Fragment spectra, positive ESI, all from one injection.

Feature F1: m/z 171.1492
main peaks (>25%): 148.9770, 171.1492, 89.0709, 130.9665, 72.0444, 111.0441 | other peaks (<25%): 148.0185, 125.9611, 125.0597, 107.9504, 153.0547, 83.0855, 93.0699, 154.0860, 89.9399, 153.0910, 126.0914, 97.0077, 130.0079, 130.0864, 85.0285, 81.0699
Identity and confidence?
Best ion formula, uncertain: C9H19N2O+. Much of the strong signal is not assigned to this ion. It comes off at 54 s.

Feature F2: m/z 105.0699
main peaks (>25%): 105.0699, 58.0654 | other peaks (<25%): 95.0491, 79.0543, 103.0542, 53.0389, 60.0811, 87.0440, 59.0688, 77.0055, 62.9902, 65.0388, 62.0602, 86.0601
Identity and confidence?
Ion formula C8H9+; adduct and structure open. It comes off at 55 s.

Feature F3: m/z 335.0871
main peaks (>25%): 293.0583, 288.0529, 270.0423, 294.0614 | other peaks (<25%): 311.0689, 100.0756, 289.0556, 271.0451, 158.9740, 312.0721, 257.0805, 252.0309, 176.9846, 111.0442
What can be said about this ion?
Likely calcium adduct ion: CaC11H21NO8+. (p = 0.54). It comes off at 55 s.

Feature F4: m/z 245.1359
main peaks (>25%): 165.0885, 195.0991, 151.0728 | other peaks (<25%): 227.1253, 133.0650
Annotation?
Best ion formula, uncertain: C8H17N6O3+. (p = 0.70). It comes off at 56 s.
Structure candidates for C8H16N6O3 [M+H]+, most likely first: 0.30 COCNc1nc(NCO)nc(NCOC)n1 | 0.18 COCN(COC)c1nc(N)nc(NCO)n1 | 0.52 not listed
Peak assignments: 165.0885 C6H9N6+ (loss of C2H8O3) | 195.0991 C7H11N6O+ (loss of CH6O2) | 227.1253 C8H15N6O2+ (loss of H2O)

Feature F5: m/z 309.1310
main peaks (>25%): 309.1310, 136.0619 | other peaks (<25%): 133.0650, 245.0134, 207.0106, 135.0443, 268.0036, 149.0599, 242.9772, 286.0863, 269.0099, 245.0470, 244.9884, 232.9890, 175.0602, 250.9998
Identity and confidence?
Best ion formula, uncertain: C14H22NaO6+. Another ion of the same compound would help confirm this. It comes off at 56 s.

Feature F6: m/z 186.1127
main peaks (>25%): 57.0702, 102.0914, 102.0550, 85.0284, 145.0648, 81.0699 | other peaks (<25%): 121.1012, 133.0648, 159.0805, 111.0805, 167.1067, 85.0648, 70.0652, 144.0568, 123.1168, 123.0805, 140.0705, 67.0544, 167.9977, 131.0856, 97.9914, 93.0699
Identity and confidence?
Ion C9H16NO3+, likely [M+H]+ of C9H15NO3; structure open. (p = 0.80). It comes off at 57 s.
Structure candidates for C9H15NO3 [M+H]+, most likely first: 0.07 CC(=O)CC(=O)NC(=O)CC(C)C (in silico) | 0.06 2-methyl-N-(3-oxobutanoyl)butanamide, CCC(C)C(=O)NC(=O)CC(C)=O | 0.04 N-(3-oxobutanoyl)pentanamide, CCCCC(=O)NC(=O)CC(C)=O | 0.83 not listed
Peak assignments: 57.0702 C4H9+ | 67.0544 C5H7+ | 70.0652 C4H8N+ | 81.0699 C6H9+ | 85.0284 C4H5O2+ | 85.0648 C5H9O+ | 93.0699 C7H9+ (loss of C2H7NO3) | 102.0550 C4H8NO2+ (loss of C5H8O) | 102.0914 C5H12NO+ (loss of C4H4O2) | 111.0805 C7H11O+ (loss of C2H5NO2) | 123.0805 C8H11O+ (loss of CH5NO2) | 133.0648 C9H9O+ (loss of 2 H2O + NH3) | 140.0705 C7H10NO2+ (loss of C2H6O)

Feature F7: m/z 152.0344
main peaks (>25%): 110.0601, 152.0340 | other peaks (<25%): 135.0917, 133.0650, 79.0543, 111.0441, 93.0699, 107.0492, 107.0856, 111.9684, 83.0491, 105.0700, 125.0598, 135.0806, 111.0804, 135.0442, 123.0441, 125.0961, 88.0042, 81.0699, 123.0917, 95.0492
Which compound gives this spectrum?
Not annotated. It comes off at 58 s.

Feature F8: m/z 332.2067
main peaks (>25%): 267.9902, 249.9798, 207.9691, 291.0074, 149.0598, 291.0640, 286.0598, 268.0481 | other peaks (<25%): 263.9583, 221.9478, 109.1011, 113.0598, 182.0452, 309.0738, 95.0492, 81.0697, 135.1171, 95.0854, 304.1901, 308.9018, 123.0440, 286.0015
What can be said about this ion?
Best ion formula, uncertain: C16H30NO6+. This scan alone may not settle the call. Much of the strong signal is not assigned to this ion. It comes off at 58 s.

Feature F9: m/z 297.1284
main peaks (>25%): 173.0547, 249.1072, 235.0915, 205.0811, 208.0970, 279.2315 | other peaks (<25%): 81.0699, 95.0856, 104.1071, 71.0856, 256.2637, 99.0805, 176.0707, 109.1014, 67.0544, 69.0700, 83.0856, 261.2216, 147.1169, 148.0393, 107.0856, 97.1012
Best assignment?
Best ion formula, uncertain: C9H18N6NaO4+. (p = 0.55). It comes off at 59 s.
Structure candidates for C9H18N6O4 [M+Na]+, most likely first: 0.08 COCNc1nc(NCOC)nc(N(CO)CO)n1 | 0.07 COCN(COC)c1nc(N)nc(N(CO)CO)n1 | 0.07 COCN(CO)c1nc(N)nc(N(CO)COC)n1 (in silico) | 0.78 not listed
Peak assignments: 67.0544 C5H7+ | 69.0700 C5H9+ | 71.0856 C5H11+ | 104.1071 C5H14NO+ | 205.0811 C6H10N6NaO+ (loss of C3H8O3) | 235.0915 C7H12N6NaO2+ (loss of C2H6O2) | 249.1072 C8H14N6NaO2+ (loss of CH4O2)

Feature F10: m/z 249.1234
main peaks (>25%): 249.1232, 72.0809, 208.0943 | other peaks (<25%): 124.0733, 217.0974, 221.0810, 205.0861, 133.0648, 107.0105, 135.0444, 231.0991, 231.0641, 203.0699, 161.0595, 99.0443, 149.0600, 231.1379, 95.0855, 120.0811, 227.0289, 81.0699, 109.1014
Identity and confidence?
Best ion formula, uncertain: C13H17N2O3+. Another ion of the same compound would help confirm this. (p = 0.70). It comes off at 59 s.
Peak assignments: 72.0809 C4H10N+ | 81.0699 C6H9+ | 95.0855 C7H11+ | 99.0443 C5H7O2+ | 109.1014 C8H13+ | 120.0811 C8H10N+ | 133.0648 C9H9O+ | 135.0444 C8H7O2+ | 149.0600 C9H9O2+ | 161.0595 C10H9O2+ (loss of C3H8N2O) | 203.0699 C12H11O3+ (loss of CH6N2) | 205.0861 C12H13O3+ (loss of CH4N2) | 217.0974 C12H13N2O2+ (loss of CH4O) | 249.1232 C13H17N2O3+ (precursor)

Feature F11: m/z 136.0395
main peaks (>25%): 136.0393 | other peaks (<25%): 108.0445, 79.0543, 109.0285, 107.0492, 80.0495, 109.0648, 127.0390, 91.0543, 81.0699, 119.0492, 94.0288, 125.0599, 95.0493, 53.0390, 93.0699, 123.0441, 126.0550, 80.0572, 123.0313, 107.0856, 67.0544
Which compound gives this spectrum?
Ion formula C7H6NO2+; adduct and structure open. It comes off at 59 s.

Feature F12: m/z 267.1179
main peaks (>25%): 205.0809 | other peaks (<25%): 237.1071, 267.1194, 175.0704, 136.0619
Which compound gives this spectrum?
Ion C8H16N6NaO3+, likely [M+Na]+ of C8H16N6O3; structure open. (p = 0.78). It comes off at 59 s.
Structure candidates for C8H16N6O3 [M+Na]+, most likely first: 0.47 COCN(COC)c1nc(N)nc(NCO)n1 | 0.10 COCNc1nc(NCO)nc(NCOC)n1 | 0.05 COCNc1nc(N)nc(N(CO)COC)n1 | 0.38 not listed
Peak assignments: 136.0619 C5H6N5+ | 205.0809 C6H10N6NaO+ (loss of C2H6O2) | 237.1071 C7H14N6NaO2+ (loss of CH2O) | 267.1194 C8H16N6NaO3+ (precursor)

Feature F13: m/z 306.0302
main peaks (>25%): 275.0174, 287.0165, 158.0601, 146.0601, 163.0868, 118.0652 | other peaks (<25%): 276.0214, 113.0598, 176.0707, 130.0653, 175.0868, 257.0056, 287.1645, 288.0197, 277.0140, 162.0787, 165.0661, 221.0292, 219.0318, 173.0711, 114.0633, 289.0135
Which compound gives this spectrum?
No annotation. It comes off at 60 s.

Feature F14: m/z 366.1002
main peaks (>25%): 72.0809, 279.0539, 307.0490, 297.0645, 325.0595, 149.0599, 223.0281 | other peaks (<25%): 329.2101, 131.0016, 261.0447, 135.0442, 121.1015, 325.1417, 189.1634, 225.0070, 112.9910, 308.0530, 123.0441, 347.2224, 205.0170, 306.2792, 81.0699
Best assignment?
Reads as metal adduct ion. (p = 0.52). It comes off at 60 s.

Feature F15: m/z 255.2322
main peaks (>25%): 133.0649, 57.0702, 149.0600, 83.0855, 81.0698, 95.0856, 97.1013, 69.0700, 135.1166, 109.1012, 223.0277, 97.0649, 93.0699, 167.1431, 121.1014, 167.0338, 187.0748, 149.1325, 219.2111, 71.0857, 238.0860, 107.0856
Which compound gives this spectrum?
Ion formula C16H31O2+; adduct and structure open. (p = 1.00). It comes off at 60 s.
Peak assignments: 57.0702 C4H9+ | 69.0700 C5H9+ | 71.0857 C5H11+ | 81.0698 C6H9+ | 83.0855 C6H11+ | 93.0699 C7H9+ | 95.0856 C7H11+ | 97.0649 C6H9O+ | 97.1013 C7H13+ | 107.0856 C8H11+ | 109.1012 C8H13+ | 121.1014 C9H13+ | 135.1166 C10H15+ | 167.1431 C11H19O+ (loss of C5H12O) | 219.2111 C16H27+ (loss of 2 H2O)

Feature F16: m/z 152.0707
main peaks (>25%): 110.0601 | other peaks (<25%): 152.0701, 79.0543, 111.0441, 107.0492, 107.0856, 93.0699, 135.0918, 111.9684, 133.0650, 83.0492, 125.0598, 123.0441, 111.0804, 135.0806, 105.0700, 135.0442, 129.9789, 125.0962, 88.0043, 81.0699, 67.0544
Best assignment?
Ion C8H10NO2+, likely [M+H]+ of C8H9NO2; structure open. (p = 0.83). It comes off at 62 s.
Structure candidates for C8H9NO2 [M+H]+, most likely first: 0.26 Acetaminophen, CC(=O)Nc1ccc(O)cc1 | 0.05 3-Acetamidophenol, CC(=O)Nc1cccc(O)c1 | 0.04 4-(furan-3-yl)pyrrolidin-2-one, O=C1CC(c2ccoc2)CN1 | 0.65 not listed
Peak assignments: 67.0544 C5H7+ (loss of C3H3NO2) | 79.0543 C6H7+ (loss of C2H3NO2) | 81.0699 C6H9+ (loss of C2HNO2) | 83.0492 C5H7O+ (loss of C3H3NO) | 93.0699 C7H9+ (loss of CHNO2) | 107.0492 C7H7O+ (loss of CH3NO) | 110.0601 C6H8NO+ (loss of C2H2O) | 111.0441 C6H7O2+ (loss of C2H3N) | 123.0441 C7H7O2+ (loss of CH3N) | 125.0598 C7H9O2+ (loss of HCN) | 135.0442 C8H7O2+ (loss of NH3) | 152.0701 C8H10NO2+ (precursor)

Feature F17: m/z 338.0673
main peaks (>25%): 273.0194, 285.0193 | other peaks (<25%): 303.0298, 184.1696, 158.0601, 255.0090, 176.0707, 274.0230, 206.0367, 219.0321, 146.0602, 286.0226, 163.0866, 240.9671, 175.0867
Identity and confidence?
Ion C12H18Cl2N3O4+, likely [M+NH4]+ of C12H14Cl2N2O4; structure open. (p = 0.86). It comes off at 63 s.
Structure candidates for C12H14Cl2N2O4 [M+NH4]+, most likely first: 0.18 NC(=O)c1ccc(C(O)C(CO)NC(=O)C(Cl)Cl)cc1 | 0.12 O=CNc1ccc(C(O)C(CO)NC(=O)C(Cl)Cl)cc1 (in silico) | 0.70 not listed
Peak assignments: 146.0602 C9H8NO+ | 158.0601 C10H8NO+ | 163.0866 C9H11N2O+ | 175.0867 C10H11N2O+ | 176.0707 C10H10NO2+ | 206.0367 C11H9ClNO+ | 219.0321 C11H8ClN2O+ | 255.0090 C11H9Cl2N2O+ (loss of CH9NO3) | 273.0194 C11H11Cl2N2O2+ (loss of CH7NO2) | 285.0193 C12H11Cl2N2O2+ (loss of 2 H2O + NH3) | 303.0298 C12H13Cl2N2O3+ (loss of H2O + NH3)

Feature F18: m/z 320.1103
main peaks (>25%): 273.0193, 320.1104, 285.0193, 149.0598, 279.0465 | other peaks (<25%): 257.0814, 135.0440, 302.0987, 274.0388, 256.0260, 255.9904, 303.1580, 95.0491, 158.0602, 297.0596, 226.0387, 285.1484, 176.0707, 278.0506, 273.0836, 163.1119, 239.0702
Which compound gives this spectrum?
Best ion formula, uncertain: C14H19NNaO6+. This scan alone may not settle the call. Much of the strong signal is not assigned to this ion. It comes off at 63 s.

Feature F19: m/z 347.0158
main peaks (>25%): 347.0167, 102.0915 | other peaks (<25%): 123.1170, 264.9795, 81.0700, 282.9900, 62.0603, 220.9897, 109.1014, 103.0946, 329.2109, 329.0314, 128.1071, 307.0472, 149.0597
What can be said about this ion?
Tentative formulas, best first: C13H17BrClN2O2+ 0.08. Fragments with one fitting formula: 123.1170 C9H15+, 109.1014 C8H13+, 102.0915 C5H12NO+, 81.0700 C6H9+, 62.0603 C2H8NO+. It comes off at 64 s.

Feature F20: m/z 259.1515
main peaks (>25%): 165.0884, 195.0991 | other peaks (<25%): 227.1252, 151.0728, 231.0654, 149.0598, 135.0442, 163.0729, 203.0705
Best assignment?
Ion C9H19N6O3+, likely [M+H]+ of C9H18N6O3; structure open. This scan alone may not settle the call. (p = 0.77). It comes off at 65 s.
Structure candidates for C9H18N6O3 [M+H]+, most likely first: 0.10 COCNc1nc(N)nc(N(COC)COC)n1 | 0.06 COCNc1nc(NCOC)nc(NCOC)n1 | 0.04 CON(C)c1nc(N(C)OC)nc(N(C)OC)n1 | 0.80 not listed
Peak assignments: 163.0729 C6H7N6+ (loss of C3H12O3) | 165.0884 C6H9N6+ (loss of C3H10O3) | 195.0991 C7H11N6O+ (loss of C2H8O2) | 227.1252 C8H15N6O2+ (loss of CH4O)

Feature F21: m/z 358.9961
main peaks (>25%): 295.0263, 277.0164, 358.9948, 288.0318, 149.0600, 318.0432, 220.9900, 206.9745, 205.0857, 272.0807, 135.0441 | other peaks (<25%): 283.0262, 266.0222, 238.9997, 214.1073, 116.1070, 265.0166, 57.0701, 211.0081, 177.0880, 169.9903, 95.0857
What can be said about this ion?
Best ion formula, uncertain: C12H14Cl2KN2O4+. Another ion of the same compound would help confirm this. It comes off at 66 s.

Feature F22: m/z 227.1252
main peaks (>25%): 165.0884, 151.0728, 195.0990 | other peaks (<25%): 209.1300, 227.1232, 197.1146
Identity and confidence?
Losses from the precursor: CH4O to 195.0990. It comes off at 68 s.

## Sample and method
Species: Alternaria
Mass spectrometer: Q Exactive
Preparation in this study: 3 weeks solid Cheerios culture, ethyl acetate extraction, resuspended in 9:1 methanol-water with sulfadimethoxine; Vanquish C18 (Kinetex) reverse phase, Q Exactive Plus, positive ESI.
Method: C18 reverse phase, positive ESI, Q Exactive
Extract: ethyl acetate
Material: fungal culture extract
Time: 3 weeks
Data set: Chemical and Genetic Fungal Diversity
Repository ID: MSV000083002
